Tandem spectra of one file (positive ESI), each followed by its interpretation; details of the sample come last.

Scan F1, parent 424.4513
57.071 43 C4H9+
71.086 19 C5H11+
74.061 9 C3H8NO+
85.102 8 C6H13+
88.076 29 C4H10NO+
102.092 18 C5H12NO+
106.110 10
116.107 7 C6H14NO+
256.263 97
424.451 999 C28H58NO+ precursor
Identity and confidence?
Ion formula C28H58NO+; adduct and structure open. Class: Fatty Acyls. CE 30.

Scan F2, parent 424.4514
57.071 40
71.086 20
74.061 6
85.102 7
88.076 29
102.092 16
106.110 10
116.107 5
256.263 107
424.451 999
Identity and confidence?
Ion formula C28H58NO+; adduct and structure open. CE 30.

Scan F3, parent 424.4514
57.071 40 C4H9+
71.086 16 C5H11+
74.061 9 C3H8NO+
85.102 9 C6H13+
88.076 26 C4H10NO+
102.092 15 C5H12NO+
106.110 10
116.107 6 C6H14NO+
256.263 105 C16H34NO+
424.451 999 C28H58NO+ precursor
What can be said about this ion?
Tentatively N-dodecylhexadecanamide, CCCCCCCCCCCCCCCC(=O)NCCCCCCCCCCCC or a related isomer (C28H57NO, [M+H]+). Class: Fatty Acyls. CE 30.
Chance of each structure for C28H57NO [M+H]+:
  N-dodecylhexadecanamide, CCCCCCCCCCCCCCCC(=O)NCCCCCCCCCCCC 0.50
  CCCCCCCCCCCCNC(=O)CCCCCCCCCCCCC(C)C (in silico) 0.03
  something else 0.47

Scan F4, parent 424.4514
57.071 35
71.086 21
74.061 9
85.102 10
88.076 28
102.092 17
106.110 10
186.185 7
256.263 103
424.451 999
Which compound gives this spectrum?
Ion formula C28H58NO+; adduct and structure open. CE 30.

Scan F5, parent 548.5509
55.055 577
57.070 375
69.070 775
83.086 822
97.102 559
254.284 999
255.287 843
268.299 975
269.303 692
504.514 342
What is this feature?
Fragments with one fitting formula: 97.102 C7H13+, 83.086 C6H11+, 69.070 C5H9+, 57.070 C4H9+, 55.055 C4H7+. Formula: undetermined. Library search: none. CE 30.

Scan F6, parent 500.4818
81.070 17 C6H9+
95.086 11 C7H11+
105.070 15 C8H9+
121.101 12 C9H13+
135.117 13 C10H15+
149.133 12 C11H17+
163.148 12 C12H19+
245.226 14 C18H29+
262.253 51
500.480 999 C32H63NNaO+ precursor
Identity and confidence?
Ion formula C32H63NNaO+; adduct and structure open. This ion alone may not settle the call. CE 30.

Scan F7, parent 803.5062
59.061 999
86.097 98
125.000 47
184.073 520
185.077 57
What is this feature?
Fragments with one fitting formula: 86.097 C5H12N+, 59.061 C2H7N2+. Formula: undetermined. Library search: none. CE 30.

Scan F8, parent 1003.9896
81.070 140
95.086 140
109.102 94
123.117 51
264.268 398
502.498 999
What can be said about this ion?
The ion at 502.498 would be the monomer if this is a proton-bound dimer. Fragments with one fitting formula: 123.117 C9H15+, 109.102 C8H13+, 95.086 C7H11+, 81.070 C6H9+. Formula: undetermined. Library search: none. CE 30.

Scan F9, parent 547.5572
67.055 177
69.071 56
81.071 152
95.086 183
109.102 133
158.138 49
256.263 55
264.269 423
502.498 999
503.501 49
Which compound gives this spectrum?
Fragments with one fitting formula: 109.102 C8H13+, 95.086 C7H11+, 81.071 C6H9+, 69.071 C5H9+, 67.055 C5H7+. Formula: undetermined. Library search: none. CE 30.

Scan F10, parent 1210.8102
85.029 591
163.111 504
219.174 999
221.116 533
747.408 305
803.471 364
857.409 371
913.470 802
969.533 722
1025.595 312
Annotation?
Fragments with one fitting formula: 85.029 C4H5O2+. Formula: undetermined. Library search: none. CE 30.

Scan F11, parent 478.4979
55.055 56 C4H7+
57.071 97 C4H9+
69.070 84 C5H9+
71.086 67 C5H11+
83.086 72 C6H11+
97.102 50 C7H13+
240.268 317
256.263 43
268.300 69
478.498 999 C32H64NO+ precursor
What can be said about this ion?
Ion formula C32H64NO+; adduct and structure open. CE 30.

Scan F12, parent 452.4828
57.071 39 C4H9+
71.086 21 C5H11+
74.061 7 C3H8NO+
85.102 13 C6H13+
88.076 29 C4H10NO+
89.060 9
102.092 22 C5H12NO+
113.118 9
256.263 100
452.482 999 C30H62NO+ precursor
Best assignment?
Likely formula C30H61NO ([M+H]+, ion C30H62NO+). Class: Fatty Acyls. CE 30.
Chance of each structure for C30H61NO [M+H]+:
  N-tetradecylhexadecanamide, CCCCCCCCCCCCCCCC(=O)NCCCCCCCCCCCCCC 0.49
  N-dodecyloctadecanamide, CCCCCCCCCCCCCCCCCC(=O)NCCCCCCCCCCCC 0.14
  N-hexadecyltetradecanamide, CCCCCCCCCCCCCCCCNC(=O)CCCCCCCCCCCCC 0.05
  something else 0.32

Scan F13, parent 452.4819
57.071 40 C4H9+
71.086 21 C5H11+
74.061 9 C3H8NO+
85.102 10 C6H13+
88.076 28 C4H10NO+
102.092 20 C5H12NO+
113.118 10
113.123 5
256.263 108
452.482 999 C30H62NO+ precursor
Best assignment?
Likely formula C30H61NO ([M+H]+, ion C30H62NO+). Class: Fatty Acyls. CE 30.
Chance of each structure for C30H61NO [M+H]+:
  N-tetradecylhexadecanamide, CCCCCCCCCCCCCCCC(=O)NCCCCCCCCCCCCCC 0.49
  N-dodecyloctadecanamide, CCCCCCCCCCCCCCCCCC(=O)NCCCCCCCCCCCC 0.14
  N-hexadecyltetradecanamide, CCCCCCCCCCCCCCCCNC(=O)CCCCCCCCCCCCC 0.05
  something else 0.32

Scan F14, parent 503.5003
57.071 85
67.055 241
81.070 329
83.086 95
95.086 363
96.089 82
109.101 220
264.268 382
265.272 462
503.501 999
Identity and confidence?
Fragments with one fitting formula: 109.101 C8H13+, 95.086 C7H11+, 83.086 C6H11+, 81.070 C6H9+, 67.055 C5H7+, 57.071 C4H9+. Formula: undetermined. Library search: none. CE 30.

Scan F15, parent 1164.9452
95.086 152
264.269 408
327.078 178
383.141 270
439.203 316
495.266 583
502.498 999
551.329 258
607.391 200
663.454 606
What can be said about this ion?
Fragments with one fitting formula: 95.086 C7H11+. Formula: undetermined. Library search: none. CE 30.

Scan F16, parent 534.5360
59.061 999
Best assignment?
Fragments with one fitting formula: 59.061 C2H7N2+. Tentative formulas, best first: C34H68N3O+ 0.19. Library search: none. CE 30.

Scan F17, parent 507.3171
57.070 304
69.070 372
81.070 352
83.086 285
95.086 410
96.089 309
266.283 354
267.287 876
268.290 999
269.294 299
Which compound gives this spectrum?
Fragments with one fitting formula: 95.086 C7H11+, 83.086 C6H11+, 81.070 C6H9+, 69.070 C5H9+, 57.070 C4H9+. Formula: undetermined. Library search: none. CE 30.

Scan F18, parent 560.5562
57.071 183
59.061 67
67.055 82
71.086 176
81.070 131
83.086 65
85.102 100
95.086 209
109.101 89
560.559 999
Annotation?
Fragments with one fitting formula: 109.101 C8H13+, 95.086 C7H11+, 85.102 C6H13+, 83.086 C6H11+, 81.070 C6H9+, 71.086 C5H11+, 67.055 C5H7+, 59.061 C2H7N2+, 57.071 C4H9+. Formula: undetermined. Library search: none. CE 30.

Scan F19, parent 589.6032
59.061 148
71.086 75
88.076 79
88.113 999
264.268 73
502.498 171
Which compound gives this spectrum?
Tentative formulas, best first: C39H77N2O+ 0.55. The first would be C39H76N2O as [M+H]+. Under C39H77N2O+: fragment formulas: 88.113 C5H14N+, 88.076 C4H10NO+, 71.086 C5H11+, 59.061 C2H7N2+. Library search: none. CE 30.

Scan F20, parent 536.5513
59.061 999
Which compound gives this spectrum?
Fragments with one fitting formula: 59.061 C2H7N2+. Tentative formulas, best first: C34H70N3O+ 0.12. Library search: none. CE 30.

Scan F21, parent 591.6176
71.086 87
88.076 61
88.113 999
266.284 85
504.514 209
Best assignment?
Fragments with one fitting formula: 88.113 C5H14N+, 88.076 C4H10NO+, 71.086 C5H11+. Tentative formulas, best first: C39H79N2O+ 0.12. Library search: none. CE 30.

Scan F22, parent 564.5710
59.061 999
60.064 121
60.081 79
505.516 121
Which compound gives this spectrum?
Fragments with one fitting formula: 60.081 C3H10N+, 59.061 C2H7N2+. Formula: undetermined. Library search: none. CE 30.

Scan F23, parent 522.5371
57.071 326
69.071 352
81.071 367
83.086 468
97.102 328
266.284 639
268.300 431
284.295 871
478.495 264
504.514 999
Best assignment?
Fragments with one fitting formula: 97.102 C7H13+, 83.086 C6H11+, 81.071 C6H9+, 69.071 C5H9+. Formula: undetermined. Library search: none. CE 30.

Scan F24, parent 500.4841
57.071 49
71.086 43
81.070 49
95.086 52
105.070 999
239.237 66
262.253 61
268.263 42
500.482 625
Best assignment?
Fragments with one fitting formula: 105.070 C8H9+, 95.086 C7H11+. Tentative formulas, best first: C34H62NO+ 0.46. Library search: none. CE 30.

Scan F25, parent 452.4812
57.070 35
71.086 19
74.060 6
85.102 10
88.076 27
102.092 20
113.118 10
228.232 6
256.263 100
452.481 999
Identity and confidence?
Fragments with one fitting formula: 102.092 C5H12NO+, 88.076 C4H10NO+, 85.102 C6H13+, 74.060 C3H8NO+, 71.086 C5H11+, 57.070 C4H9+. Formula: undetermined. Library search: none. CE 30.

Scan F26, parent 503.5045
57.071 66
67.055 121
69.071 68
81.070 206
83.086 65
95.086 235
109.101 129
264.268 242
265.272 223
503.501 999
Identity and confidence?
Fragments with one fitting formula: 109.101 C8H13+, 95.086 C7H11+, 83.086 C6H11+, 81.070 C6H9+, 69.071 C5H9+, 67.055 C5H7+, 57.071 C4H9+. Formula: undetermined. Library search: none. CE 30.

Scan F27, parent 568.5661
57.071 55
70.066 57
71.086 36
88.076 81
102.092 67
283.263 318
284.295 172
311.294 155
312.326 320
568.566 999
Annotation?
Ion formula C36H74NO3+; adduct and structure open. CE 30.

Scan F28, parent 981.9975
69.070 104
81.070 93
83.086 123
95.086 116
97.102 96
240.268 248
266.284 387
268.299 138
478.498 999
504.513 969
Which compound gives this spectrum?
Fragments with one fitting formula: 97.102 C7H13+, 95.086 C7H11+, 83.086 C6H11+, 81.070 C6H9+, 69.070 C5H9+. Formula: undetermined. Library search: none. CE 30.

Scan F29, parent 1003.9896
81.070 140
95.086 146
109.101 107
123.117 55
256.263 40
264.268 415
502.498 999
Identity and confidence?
The ion at 502.498 would be the monomer if this is a proton-bound dimer. Fragments with one fitting formula: 123.117 C9H15+, 109.101 C8H13+, 95.086 C7H11+, 81.070 C6H9+. Formula: undetermined. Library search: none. CE 30.

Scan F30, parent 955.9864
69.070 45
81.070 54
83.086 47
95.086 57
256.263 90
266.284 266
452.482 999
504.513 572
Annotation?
Fragments with one fitting formula: 95.086 C7H11+, 81.070 C6H9+. Formula: undetermined. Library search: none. CE 30.

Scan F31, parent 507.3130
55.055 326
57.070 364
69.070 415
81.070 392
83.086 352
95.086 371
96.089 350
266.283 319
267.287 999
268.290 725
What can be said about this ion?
Fragments with one fitting formula: 95.086 C7H11+, 83.086 C6H11+, 81.070 C6H9+, 69.070 C5H9+, 57.070 C4H9+, 55.055 C4H7+. Formula: undetermined. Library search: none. CE 30.

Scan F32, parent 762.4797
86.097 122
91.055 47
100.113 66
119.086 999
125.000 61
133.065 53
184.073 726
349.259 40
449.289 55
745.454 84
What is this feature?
Fragments with one fitting formula: 133.065 C9H9O+, 119.086 C9H11+, 100.113 C6H14N+, 86.097 C5H12N+. Formula: undetermined. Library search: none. CE 30.

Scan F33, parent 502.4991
57.071 73 C4H9+
67.055 192 C5H7+
69.071 60 C5H9+
81.070 305 C6H9+
95.086 294 C7H11+
109.102 198 C8H13+
123.117 108 C9H15+
264.268 663
380.388 66
502.498 999 C34H64NO+ precursor
What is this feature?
Ion formula probably C34H64NO+. CE 30.

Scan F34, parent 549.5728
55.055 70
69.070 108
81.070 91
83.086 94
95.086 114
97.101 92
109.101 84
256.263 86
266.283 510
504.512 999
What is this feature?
Fragments with one fitting formula: 97.101 C7H13+, 95.086 C7H11+, 83.086 C6H11+, 81.070 C6H9+, 69.070 C5H9+, 55.055 C4H7+. Formula: undetermined. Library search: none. CE 30.
